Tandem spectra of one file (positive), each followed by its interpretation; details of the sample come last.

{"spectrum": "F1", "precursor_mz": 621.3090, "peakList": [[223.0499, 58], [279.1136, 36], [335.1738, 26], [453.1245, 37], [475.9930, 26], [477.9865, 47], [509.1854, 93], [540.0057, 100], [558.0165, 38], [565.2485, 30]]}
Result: Best ion formula, uncertain: C33H51O7P2+. Much of the strong signal is not assigned to this ion. RT = 10.1 min

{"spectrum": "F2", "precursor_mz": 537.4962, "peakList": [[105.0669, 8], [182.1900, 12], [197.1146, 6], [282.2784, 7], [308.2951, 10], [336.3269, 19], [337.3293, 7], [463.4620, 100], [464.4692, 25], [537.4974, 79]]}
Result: Ranked ion formulas (unconfirmed): C33H65N2O3+ (score 0.19, explains 54%). RT = 8.1 min

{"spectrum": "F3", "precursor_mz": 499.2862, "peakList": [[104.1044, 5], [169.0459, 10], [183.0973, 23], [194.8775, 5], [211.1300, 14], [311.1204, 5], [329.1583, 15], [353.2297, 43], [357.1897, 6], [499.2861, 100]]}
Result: Best ion formula, uncertain: C24H44NaO9+. Confidence 0.80. RT = 6.5 min.
Candidates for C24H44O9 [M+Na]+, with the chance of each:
  CCCCCCCC(CC(=O)O)OC(=O)CC(CCCCC)OC1OC(C)C(O)C(O)C1O: 8%
  CCCCCCCCCCCC(CC(=O)OC(C)CC(=O)O)OC1OC(C)C(O)C(O)C1O: 5%
  none of these: 87%
Peak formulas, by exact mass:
  169.0459 C6H10NaO4+
  211.1300 C10H20NaO3+
  329.1583 C16H25O7+ (C8H19NaO2 lost)
  353.2297 C18H34NaO5+ (C6H10O4 lost)
  357.1897 C18H29O7+ (C6H15NaO2 lost)
  499.2861 C24H44NaO9+ (precursor)

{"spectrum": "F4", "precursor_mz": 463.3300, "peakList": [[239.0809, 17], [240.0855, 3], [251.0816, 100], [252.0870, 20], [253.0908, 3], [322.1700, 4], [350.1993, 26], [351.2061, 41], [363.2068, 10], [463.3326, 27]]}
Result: Tentatively 1,4-bis(octylamino)anthracene-9,10-dione, CCCCCCCCNc1ccc(NCCCCCCCC)c2c1C(=O)c1ccccc1C2=O or a related isomer (C30H42N2O2, [M+H]+). Likely class: Anthracenes. Confidence 0.53. RT = 11.5 min.
Candidates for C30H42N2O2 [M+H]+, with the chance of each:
  1,4-bis(octylamino)anthracene-9,10-dione, CCCCCCCCNc1ccc(NCCCCCCCC)c2c1C(=O)c1ccccc1C2=O: 26%
  1,4-bis(2-ethylhexylamino)anthracene-9,10-dione, CCCCC(CC)CNc1ccc(NCC(CC)CCCC)c2c1C(=O)c1ccccc1C2=O: 26%
  none of these: 48%
Peak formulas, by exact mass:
  239.0809 C14H11N2O2+
  251.0816 C15H11N2O2+
  350.1993 C22H26N2O2+•
  351.2061 C22H27N2O2+ (C8H16 lost)
  363.2068 C23H27N2O2+ (C7H16 lost)
  463.3326 C30H43N2O2+ (precursor)

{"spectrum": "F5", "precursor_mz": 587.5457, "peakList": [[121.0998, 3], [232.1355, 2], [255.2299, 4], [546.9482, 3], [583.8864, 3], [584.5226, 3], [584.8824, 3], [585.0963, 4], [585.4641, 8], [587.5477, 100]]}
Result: The ion is C36H72N2NaO2+. This ion alone may not settle the call. RT = 10.9 min

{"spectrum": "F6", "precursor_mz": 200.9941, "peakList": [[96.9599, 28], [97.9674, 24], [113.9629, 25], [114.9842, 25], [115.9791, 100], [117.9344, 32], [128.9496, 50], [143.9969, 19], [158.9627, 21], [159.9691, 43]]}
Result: Reads as inorganic or metal-containing ion. Confidence 0.80. RT = 14.2 min

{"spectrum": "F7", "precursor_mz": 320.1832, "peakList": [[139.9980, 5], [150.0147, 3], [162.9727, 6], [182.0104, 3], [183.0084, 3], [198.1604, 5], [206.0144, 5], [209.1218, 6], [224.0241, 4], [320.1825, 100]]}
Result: The ion is C16H27NNaO4+. This ion alone may not settle the call. RT = 6.0 min

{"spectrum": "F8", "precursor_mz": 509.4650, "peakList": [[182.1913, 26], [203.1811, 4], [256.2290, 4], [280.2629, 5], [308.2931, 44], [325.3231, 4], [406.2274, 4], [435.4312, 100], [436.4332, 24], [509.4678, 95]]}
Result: Ranked ion formulas (unconfirmed): C31H61N2O3+ (score 0.26, explains 44%). RT = 7.5 min

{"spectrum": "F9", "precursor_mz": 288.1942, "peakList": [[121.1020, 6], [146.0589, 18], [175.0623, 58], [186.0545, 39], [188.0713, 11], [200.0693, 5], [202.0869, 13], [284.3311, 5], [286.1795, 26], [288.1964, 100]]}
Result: The ion is C18H26NO2+. RT = 10.0 min

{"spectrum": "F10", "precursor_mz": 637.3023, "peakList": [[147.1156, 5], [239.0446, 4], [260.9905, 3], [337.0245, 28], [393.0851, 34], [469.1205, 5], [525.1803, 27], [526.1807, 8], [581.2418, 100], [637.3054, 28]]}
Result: Best ion formula, uncertain: C33H51O8P2+. Confidence 0.58. RT = 8.9 min.
Candidates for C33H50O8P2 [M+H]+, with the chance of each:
  CC(C)(C)c1ccc(OP2(=O)OCC3(CO2)COP(=O)(Oc2ccc(C(C)(C)C)cc2C(C)(C)C)OC3)c(C(C)(C)C)c1: 47%
  none of these: 53%
Peak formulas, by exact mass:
  147.1156 C11H15+
  239.0446 C4H17O7P2+
  337.0245 C18H10O5P+
  393.0851 C15H23O8P2+
  525.1803 C25H35O8P2+ (C8H16 lost)
  581.2418 C29H43O8P2+ (C4H8 lost)
  637.3054 C33H51O8P2+ (precursor)

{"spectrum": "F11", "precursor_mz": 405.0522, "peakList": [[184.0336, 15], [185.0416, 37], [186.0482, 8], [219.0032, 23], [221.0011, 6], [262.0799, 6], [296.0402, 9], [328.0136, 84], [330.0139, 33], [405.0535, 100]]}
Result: Ion C24H18ClS2+, likely [M]+ of C24H18ClS2; structure open. Confidence 0.86. RT = 10.8 min.
Candidates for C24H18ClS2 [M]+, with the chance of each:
  Clc1ccc(Sc2ccc([S+](c3ccccc3)c3ccccc3)cc2)cc1 (in silico): 18%
  (4-chlorophenyl)-phenyl-(4-phenylsulfanylphenyl)sulfanium, Clc1ccc([S+](c2ccccc2)c2ccc(Sc3ccccc3)cc2)cc1: 8%
  none of these: 74%
Peak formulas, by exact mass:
  184.0336 C12H8S+•
  185.0416 C12H9S+
  219.0032 C12H8ClS+ (C12H10S lost)
  296.0402 C18H13ClS+•
  328.0136 C18H13ClS2+•
  405.0535 C24H18ClS2+ (precursor)

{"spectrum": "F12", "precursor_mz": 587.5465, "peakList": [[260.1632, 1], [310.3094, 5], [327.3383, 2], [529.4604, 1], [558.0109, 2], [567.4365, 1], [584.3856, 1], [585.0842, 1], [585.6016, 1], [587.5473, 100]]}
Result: The ion is C36H72N2NaO2+. This ion alone may not settle the call. RT = 10.3 min

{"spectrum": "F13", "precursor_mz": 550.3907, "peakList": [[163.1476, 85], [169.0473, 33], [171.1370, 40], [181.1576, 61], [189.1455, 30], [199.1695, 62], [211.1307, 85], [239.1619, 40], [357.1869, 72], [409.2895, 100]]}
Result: Best ion formula, uncertain: C28H56NO9+. A better scan would help confirm this. RT = 8.2 min

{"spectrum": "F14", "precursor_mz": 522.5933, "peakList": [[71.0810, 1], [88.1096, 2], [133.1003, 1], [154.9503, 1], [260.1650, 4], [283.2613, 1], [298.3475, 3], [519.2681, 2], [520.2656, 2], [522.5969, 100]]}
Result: Best ion formula, uncertain: C36H76N+. A better scan would help confirm this. RT = 11.2 min

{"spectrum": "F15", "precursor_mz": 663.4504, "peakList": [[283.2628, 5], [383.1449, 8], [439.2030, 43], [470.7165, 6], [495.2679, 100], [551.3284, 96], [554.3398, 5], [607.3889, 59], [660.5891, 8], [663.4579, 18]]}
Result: Best ion formula, uncertain: C42H64O4P+. A better scan would help confirm this. Confidence 0.90. RT = 11.1 min.
Peak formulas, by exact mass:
  439.2030 C26H32O4P+
  551.3284 C34H48O4P+ (C8H16 lost)
  607.3889 C38H56O4P+ (C4H8 lost)
  663.4579 C42H64O4P+ (precursor)

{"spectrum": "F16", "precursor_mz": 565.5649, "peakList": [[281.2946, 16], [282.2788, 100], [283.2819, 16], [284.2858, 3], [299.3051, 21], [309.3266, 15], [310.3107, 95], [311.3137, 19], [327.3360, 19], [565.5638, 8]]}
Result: [M+H]+ of C36H72N2O2; probably N-[2-(hexadecanoylamino)ethyl]octadecanamide, CCCCCCCCCCCCCCCCCC(=O)NCCNC(=O)CCCCCCCCCCCCCCC or a near isomer. Confidence 0.73. RT = 10.4 min.
Candidates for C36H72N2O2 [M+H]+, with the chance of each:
  N-[2-(hexadecanoylamino)ethyl]octadecanamide, CCCCCCCCCCCCCCCCCC(=O)NCCNC(=O)CCCCCCCCCCCCCCC: 73%
  none of these: 27%
Peak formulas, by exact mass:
  281.2946 C18H37N2+
  282.2788 C18H36NO+
  299.3051 C18H39N2O+
  309.3266 C20H41N2+
  310.3107 C20H40NO+
  327.3360 C20H43N2O+
  565.5638 C36H73N2O2+ (precursor)

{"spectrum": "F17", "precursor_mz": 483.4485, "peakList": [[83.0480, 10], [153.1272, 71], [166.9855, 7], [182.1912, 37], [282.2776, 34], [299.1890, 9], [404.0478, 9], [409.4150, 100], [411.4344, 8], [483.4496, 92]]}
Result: Small ions: 153.1272 C10H17O+. RT = 7.3 min

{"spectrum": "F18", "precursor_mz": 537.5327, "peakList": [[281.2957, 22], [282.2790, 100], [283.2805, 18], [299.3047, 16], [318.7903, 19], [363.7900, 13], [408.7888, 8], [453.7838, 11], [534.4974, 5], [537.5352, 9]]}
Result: Tentatively N-[2-(hexadecanoylamino)ethyl]hexadecanamide, CCCCCCCCCCCCCCCC(=O)NCCNC(=O)CCCCCCCCCCCCCCC or a related isomer (C34H68N2O2, [M+H]+). A better scan would help confirm this. Confidence 0.59. RT = 11.9 min.
Candidates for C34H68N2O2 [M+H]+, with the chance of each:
  N-[2-(hexadecanoylamino)ethyl]hexadecanamide, CCCCCCCCCCCCCCCC(=O)NCCNC(=O)CCCCCCCCCCCCCCC: 59%
  none of these: 41%
Peak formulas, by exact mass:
  281.2957 C18H37N2+
  282.2790 C18H36NO+
  299.3047 C18H39N2O+
  537.5352 C34H69N2O2+ (precursor)

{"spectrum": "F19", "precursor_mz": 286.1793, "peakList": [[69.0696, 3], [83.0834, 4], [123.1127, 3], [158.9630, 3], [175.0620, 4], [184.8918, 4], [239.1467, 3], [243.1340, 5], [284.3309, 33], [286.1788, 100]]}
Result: Best ion formula, uncertain: C18H24NO2+. The call may need more than this one scan. RT = 11.0 min

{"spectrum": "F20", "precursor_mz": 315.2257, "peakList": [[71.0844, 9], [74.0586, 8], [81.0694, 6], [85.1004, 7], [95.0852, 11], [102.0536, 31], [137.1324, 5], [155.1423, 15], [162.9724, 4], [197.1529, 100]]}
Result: [M+NH4]+ of C16H27NO4; best candidate, uncertain: 3-oxo-C12 homoserine lactone, CCCCCCCCCC(=O)CC(=O)NC1CCOC1=O. Confidence 0.63. RT = 6.0 min.
Candidates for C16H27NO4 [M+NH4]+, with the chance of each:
  3-oxo-C12 homoserine lactone, CCCCCCCCCC(=O)CC(=O)NC1CCOC1=O: 63%
  none of these: 37%
Peak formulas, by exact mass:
  71.0844 C5H11+
  81.0694 C6H9+
  85.1004 C6H13+
  95.0852 C7H11+
  137.1324 C10H17+ (C6H14N2O4 lost)
  155.1423 C10H19O+ (C6H12N2O3 lost)
  197.1529 C12H21O2+ (C4H10N2O2 lost)

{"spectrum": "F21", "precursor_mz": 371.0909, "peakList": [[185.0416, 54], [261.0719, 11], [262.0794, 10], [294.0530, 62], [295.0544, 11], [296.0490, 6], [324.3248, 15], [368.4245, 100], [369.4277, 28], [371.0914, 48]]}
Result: Best ion formula, uncertain: C24H19S2+. RT = 11.8 min

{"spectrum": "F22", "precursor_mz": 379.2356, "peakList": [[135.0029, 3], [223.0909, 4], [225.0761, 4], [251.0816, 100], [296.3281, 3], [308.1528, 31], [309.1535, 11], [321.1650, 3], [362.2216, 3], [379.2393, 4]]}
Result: Ion C24H31N2O2+, likely [M+H]+ of C24H30N2O2; structure open. A better scan would help confirm this. Confidence 0.75. RT = 9.8 min.
Peak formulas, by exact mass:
  251.0816 C15H11N2O2+ (C9H20 lost)
  379.2393 C24H31N2O2+ (precursor)

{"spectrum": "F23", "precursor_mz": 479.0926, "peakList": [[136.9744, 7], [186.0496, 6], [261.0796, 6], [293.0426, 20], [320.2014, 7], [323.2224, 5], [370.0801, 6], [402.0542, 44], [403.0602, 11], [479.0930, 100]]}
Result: Best ion formula, uncertain: C30H23S3+. A better scan would help confirm this. Confidence 0.77. RT = 6.4 min.
Candidates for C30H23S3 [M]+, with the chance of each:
  phenyl-bis(4-phenylsulfanylphenyl)sulfanium, c1ccc(Sc2ccc([S+](c3ccccc3)c3ccc(Sc4ccccc4)cc3)cc2)cc1: 33%
  c1ccc(Sc2ccc(Sc3ccc([S+](c4ccccc4)c4ccccc4)cc3)cc2)cc1: 7%
  none of these: 60%
Peak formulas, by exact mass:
  186.0496 C12H10S+•
  370.0801 C27H14S+•
  402.0542 C24H18S3+•
  479.0930 C30H23S3+ (precursor)

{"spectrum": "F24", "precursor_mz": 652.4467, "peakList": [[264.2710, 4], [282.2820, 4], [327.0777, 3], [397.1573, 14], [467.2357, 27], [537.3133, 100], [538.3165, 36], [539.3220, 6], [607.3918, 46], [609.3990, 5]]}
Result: Ranked ion formulas (unconfirmed): C40H63NO4P+ (score 0.10, explains 68%). RT = 12.1 min

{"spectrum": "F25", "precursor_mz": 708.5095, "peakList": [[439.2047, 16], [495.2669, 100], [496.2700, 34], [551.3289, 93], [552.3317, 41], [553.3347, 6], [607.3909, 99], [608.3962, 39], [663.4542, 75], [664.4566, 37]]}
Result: Ranked ion formulas (unconfirmed): C44H71NO4P+ (score 0.11, explains 77%). Neutral losses: C2H7N to 663.4542. RT = 11.1 min

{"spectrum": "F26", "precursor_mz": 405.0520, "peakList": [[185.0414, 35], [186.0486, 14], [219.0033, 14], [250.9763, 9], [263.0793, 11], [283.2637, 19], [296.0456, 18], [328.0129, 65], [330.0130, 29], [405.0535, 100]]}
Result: Ion C24H18ClS2+, likely [M]+ of C24H18ClS2; structure open. A better scan would help confirm this. Confidence 0.83. RT = 9.2 min.
Candidates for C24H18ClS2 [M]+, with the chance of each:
  Clc1ccc(Sc2ccc([S+](c3ccccc3)c3ccccc3)cc2)cc1 (in silico): 15%
  (4-chlorophenyl)-phenyl-(4-phenylsulfanylphenyl)sulfanium, Clc1ccc([S+](c2ccccc2)c2ccc(Sc3ccccc3)cc2)cc1: 6%
  none of these: 79%
Peak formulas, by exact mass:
  185.0414 C12H9S+
  186.0486 C12H10S+•
  219.0033 C12H8ClS+ (C12H10S lost)
  328.0129 C18H13ClS2+•
  405.0535 C24H18ClS2+ (precursor)

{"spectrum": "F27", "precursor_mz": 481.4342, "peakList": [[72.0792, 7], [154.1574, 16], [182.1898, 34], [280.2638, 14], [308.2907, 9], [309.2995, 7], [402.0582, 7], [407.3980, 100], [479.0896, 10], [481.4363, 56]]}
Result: Ranked ion formulas (unconfirmed): C29H57N2O3+ (score 0.20, explains 33%). RT = 7.0 min

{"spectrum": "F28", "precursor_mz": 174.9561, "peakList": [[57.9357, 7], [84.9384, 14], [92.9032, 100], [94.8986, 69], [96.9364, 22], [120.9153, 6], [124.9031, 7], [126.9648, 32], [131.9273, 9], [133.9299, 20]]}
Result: Reads as inorganic or metal-containing ion. Confidence 0.80. RT = 12.7 min

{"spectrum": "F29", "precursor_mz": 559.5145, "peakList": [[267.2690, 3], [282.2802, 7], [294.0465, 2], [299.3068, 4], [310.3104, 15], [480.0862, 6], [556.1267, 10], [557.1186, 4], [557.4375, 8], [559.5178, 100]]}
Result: The ion is C34H68N2NaO2+. This ion alone may not settle the call. RT = 11.9 min

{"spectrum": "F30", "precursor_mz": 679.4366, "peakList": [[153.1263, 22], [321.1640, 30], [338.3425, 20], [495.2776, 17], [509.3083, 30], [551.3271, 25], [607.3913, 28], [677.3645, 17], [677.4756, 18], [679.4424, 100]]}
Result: No confident match or formula. RT = 10.3 min

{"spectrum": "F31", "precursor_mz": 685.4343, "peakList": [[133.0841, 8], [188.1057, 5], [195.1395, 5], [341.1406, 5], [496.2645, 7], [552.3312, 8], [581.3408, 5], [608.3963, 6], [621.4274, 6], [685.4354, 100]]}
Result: Best ion formula, uncertain: C42H63NaO4P+. This ion alone may not settle the call. RT = 11.4 min

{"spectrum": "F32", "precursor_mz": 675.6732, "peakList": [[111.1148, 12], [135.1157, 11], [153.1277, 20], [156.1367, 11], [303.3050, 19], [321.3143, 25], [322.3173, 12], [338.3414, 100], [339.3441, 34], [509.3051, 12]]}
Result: A weak lead: FA 22:1 amide, C22H43NO, [2M+H]+. This ion alone may not settle the call. Confidence 0.68. RT = 10.2 min.
Peak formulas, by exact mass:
  135.1157 C10H15+
  153.1277 C10H17O+
  303.3050 C22H39+
  321.3143 C22H41O+
  338.3414 C22H44NO+

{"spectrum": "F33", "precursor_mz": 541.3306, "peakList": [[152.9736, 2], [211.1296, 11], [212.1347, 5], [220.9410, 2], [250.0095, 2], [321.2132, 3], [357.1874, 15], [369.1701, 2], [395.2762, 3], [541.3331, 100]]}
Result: Ion C27H50NaO9+, likely [M+Na]+ of C27H50O9; structure open. A better scan would help confirm this. Confidence 0.81. RT = 7.8 min.
Candidates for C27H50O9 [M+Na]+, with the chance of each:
  CCCCCCCCC(CC(=O)O)OC(=O)CC(CCCCCCC)OC1OC(C)C(O)C(O)C1O (in silico): 11%
  CCCCCCCC(CC(=O)OC)OC(=O)CC(CCCCCCC)OC1OC(C)C(O)C(O)C1O (in silico): 4%
  none of these: 85%
Peak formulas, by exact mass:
  211.1296 C10H20NaO3+
  357.1874 C16H30NaO7+ (C11H20O2 lost)
  395.2762 C21H40NaO5+ (C6H10O4 lost)
  541.3331 C27H50NaO9+ (precursor)

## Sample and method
Mass spectrometer: impact
Preparation in this study: Cultures extracted with 1:1 ethyl acetate/methanol, dried, resuspended in methanol with glycocholic acid, diluted 10-fold. Bruker Maxis II qTOF, Agilent UPLC, Kinetex C18, 9 min water-acetonitrile gradient with 0.1% formic acid, positive mode data-dependent MS/MS.
Material: Pseudomonas aeruginosa secondary metabolite standards (PA mix)
Run type: standard
Dataset: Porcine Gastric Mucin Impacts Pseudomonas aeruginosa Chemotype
Keywords: mucin, porcine gastric mucin, artificial sputum medium, ASM
Repository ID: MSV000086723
